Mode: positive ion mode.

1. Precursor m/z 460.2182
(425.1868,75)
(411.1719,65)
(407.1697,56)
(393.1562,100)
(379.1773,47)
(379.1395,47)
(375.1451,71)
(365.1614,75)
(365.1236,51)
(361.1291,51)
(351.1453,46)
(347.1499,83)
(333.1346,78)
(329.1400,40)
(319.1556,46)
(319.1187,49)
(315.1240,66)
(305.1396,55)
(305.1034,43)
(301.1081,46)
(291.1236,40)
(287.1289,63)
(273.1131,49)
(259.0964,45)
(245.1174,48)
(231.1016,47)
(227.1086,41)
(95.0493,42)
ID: Fragments: 407.1697 C21H27O8+, 375.1451 C20H23O7+, 361.1291 C19H21O7+, 347.1499 C19H23O6+. Likely formula C21H30O10 ([M+NH4]+, ion C21H34NO10+). Eluted at 6.7 min.

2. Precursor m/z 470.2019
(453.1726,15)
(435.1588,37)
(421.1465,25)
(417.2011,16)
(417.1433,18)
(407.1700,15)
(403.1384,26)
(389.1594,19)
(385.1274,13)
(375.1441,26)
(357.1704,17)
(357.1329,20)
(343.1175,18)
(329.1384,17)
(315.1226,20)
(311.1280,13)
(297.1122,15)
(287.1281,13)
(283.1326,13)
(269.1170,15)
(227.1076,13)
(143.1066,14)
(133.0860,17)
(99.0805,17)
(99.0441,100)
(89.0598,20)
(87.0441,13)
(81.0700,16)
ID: Fragment formulas: 403.1384 C21H23O8+, 375.1441 C20H23O7+, 99.0441 C5H7O2+. Likely formula C22H28O10 ([M+NH4]+, ion C22H32NO10+). (p = 0.88). Eluted at 6.5 min.

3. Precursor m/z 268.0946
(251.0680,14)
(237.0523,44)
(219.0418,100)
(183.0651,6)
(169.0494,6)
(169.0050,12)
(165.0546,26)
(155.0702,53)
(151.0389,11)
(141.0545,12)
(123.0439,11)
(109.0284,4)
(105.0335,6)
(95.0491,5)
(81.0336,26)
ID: Mass differences fit NH3 to 251.0680, CH5N to 237.0523. Ion formula probably C11H19KNO4+. This ion alone may not settle the call. (p = 0.70). Eluted at 6.9 min.

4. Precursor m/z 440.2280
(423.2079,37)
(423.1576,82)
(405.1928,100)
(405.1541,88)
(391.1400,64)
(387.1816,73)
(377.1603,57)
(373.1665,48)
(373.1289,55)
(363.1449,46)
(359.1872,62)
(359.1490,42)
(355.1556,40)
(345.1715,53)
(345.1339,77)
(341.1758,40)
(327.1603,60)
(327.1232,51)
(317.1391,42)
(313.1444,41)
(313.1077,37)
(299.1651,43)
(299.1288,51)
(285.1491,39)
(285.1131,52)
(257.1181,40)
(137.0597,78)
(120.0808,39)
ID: Peaks explained: 387.1816 C22H27O6+, 377.1603 C20H25O7+, 345.1339 C19H21O6+, 137.0597 C8H9O2+. The ion is C22H34NO8+. Eluted at 6.8 min.

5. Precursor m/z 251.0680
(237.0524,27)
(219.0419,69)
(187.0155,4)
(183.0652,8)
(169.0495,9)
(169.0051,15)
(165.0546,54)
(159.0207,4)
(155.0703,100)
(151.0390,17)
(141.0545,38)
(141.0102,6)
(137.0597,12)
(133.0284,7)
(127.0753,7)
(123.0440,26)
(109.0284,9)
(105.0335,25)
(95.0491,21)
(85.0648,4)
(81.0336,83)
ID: Mass differences fit CH4O to 219.0419. Fragments: 219.0419 C9H12ClO4+, 165.0546 C9H9O3+, 155.0703 C8H11O3+, 81.0336 C5H5O+. Likely formula C10H15ClO5 ([M+H]+, ion C10H16ClO5+). (p = 0.80). Eluted at 6.9 min.

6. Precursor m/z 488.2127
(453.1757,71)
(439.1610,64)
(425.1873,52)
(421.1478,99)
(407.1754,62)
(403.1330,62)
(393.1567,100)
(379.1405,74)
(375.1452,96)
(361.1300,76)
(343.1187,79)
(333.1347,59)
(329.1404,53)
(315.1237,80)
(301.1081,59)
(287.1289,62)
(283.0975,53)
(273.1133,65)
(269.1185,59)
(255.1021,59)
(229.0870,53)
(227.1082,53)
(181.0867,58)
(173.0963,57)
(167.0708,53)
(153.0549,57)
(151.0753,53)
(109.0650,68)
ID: Mass differences fit H2O + NH3 to 453.1757. Main product ions: 453.1757 C22H29O10+, 343.1187 C19H19O6+. Likely formula C22H30O11 ([M+NH4]+, ion C22H34NO11+). Eluted at 6.4 min.

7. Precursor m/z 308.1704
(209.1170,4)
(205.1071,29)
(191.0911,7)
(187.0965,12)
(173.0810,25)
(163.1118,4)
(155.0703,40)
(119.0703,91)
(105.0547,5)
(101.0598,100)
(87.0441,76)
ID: Fragments: 205.1071 C9H17O5+, 173.0810 C8H13O4+, 155.0703 C8H11O3+, 119.0703 C5H11O3+, 101.0598 C5H9O2+, 87.0441 C4H7O2+. [M+NH4]+ of C13H22O7; best candidate, uncertain: COC(=O)CC(C)OC(=O)CC(C)OC(=O)CC(C)O. Likely class: Carboxylic acids and derivatives. (p = 0.51). Eluted at 6.3 min.
Candidates for C13H22O7 [M+NH4]+, with the chance of each: COC(=O)CC(C)OC(=O)CC(C)OC(=O)CC(C)O (0.51) | something else (0.49)

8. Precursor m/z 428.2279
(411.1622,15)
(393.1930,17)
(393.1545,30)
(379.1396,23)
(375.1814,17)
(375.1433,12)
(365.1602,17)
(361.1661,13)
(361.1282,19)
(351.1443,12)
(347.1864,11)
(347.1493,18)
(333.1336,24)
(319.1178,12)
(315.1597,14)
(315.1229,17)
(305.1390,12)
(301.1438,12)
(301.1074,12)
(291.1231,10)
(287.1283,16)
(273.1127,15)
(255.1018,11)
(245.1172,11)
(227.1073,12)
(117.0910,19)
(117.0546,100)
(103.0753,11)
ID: Peaks explained: 333.1336 C18H21O6+, 117.0910 C6H13O2+, 117.0546 C5H9O3+. Likely formula C21H30O8 ([M+NH4]+, ion C21H34NO8+). (p = 0.83). Eluted at 6.5 min.

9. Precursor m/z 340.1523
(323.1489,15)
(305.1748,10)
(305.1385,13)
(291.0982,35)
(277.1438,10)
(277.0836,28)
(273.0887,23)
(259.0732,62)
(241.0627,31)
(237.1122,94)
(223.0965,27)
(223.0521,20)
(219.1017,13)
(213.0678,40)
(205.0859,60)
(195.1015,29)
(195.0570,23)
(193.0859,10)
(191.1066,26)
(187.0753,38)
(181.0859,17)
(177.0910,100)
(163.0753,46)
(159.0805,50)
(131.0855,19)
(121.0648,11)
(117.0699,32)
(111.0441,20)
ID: Assigned ions: 259.0732 C12H16ClO4+, 177.0910 C11H13O2+. Ion formula probably C14H27ClNO6+. (p = 0.75). Eluted at 6.9 min.

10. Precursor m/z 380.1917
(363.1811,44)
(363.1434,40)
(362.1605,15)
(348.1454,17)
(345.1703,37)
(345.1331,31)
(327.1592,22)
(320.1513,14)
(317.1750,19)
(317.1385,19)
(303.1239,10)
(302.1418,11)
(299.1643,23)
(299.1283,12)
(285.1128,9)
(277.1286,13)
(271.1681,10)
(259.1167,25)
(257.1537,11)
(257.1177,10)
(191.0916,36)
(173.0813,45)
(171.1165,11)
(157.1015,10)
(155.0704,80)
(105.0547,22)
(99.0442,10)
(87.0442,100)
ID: Ion formula probably C16H30NO9+. This ion alone may not settle the call. Eluted at 6.3 min.

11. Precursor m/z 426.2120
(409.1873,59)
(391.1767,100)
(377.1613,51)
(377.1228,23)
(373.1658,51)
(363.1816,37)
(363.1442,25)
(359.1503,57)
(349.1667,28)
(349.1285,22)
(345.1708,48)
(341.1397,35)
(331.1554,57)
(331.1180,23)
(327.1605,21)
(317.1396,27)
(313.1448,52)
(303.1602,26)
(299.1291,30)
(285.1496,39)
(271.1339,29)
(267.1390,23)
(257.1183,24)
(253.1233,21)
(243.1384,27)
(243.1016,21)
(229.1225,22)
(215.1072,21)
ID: Main product ions: 373.1658 C21H25O6+, 345.1708 C20H25O5+. Likely formula C21H28O8 ([M+NH4]+, ion C21H32NO8+). Eluted at 6.9 min.

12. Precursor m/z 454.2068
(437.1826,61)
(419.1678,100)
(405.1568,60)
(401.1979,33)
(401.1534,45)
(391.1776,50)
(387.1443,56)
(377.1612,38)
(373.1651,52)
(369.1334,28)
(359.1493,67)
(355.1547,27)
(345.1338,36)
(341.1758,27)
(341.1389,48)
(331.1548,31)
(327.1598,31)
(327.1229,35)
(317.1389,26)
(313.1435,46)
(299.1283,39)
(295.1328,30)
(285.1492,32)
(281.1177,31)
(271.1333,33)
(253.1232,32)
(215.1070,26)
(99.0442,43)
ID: Peaks explained: 387.1443 C21H23O7+, 359.1493 C20H23O6+. Likely formula C22H28O9 ([M+NH4]+, ion C22H32NO9+). (p = 0.97). Eluted at 6.7 min.

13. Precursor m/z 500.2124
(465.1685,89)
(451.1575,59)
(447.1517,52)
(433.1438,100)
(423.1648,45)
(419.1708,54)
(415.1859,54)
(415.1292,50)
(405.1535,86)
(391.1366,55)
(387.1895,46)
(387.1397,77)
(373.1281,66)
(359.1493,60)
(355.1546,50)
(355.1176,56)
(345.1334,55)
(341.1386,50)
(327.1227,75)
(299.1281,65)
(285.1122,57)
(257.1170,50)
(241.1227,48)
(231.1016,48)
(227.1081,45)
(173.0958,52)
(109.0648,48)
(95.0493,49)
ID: Main product ions: 405.1535 C21H25O8+, 373.1281 C20H21O7+, 359.1493 C20H23O6+, 355.1176 C20H19O6+. The ion is C23H34NO11+. (p = 1.00). Eluted at 6.6 min.

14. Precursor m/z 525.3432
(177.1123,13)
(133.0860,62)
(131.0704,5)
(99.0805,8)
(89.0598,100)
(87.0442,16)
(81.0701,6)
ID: Low-mass fragments fit 133.0860 C6H13O3+, 99.0805 C6H11O+, 89.0598 C4H9O2+, 87.0442 C4H7O2+, 81.0701 C6H9+. Candidate ion formulas, none certain: C29H49O8+ (score 0.27, explains 94%). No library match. Eluted at 6.4 min.

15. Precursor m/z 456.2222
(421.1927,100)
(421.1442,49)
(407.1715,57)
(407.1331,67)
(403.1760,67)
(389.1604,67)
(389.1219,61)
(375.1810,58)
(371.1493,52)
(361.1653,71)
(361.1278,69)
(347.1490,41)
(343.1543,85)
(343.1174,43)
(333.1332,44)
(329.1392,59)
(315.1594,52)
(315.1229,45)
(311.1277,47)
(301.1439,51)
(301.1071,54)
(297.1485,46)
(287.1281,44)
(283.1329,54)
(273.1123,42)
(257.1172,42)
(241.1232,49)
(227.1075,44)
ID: Fragments: 361.1653 C20H25O6+, 343.1543 C20H23O5+. Likely formula C22H30O9 ([M+NH4]+, ion C22H34NO9+). (p = 0.99). Eluted at 6.8 min.

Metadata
Source given for the study: environmental samples
MS platform: Q Exactive
Preparation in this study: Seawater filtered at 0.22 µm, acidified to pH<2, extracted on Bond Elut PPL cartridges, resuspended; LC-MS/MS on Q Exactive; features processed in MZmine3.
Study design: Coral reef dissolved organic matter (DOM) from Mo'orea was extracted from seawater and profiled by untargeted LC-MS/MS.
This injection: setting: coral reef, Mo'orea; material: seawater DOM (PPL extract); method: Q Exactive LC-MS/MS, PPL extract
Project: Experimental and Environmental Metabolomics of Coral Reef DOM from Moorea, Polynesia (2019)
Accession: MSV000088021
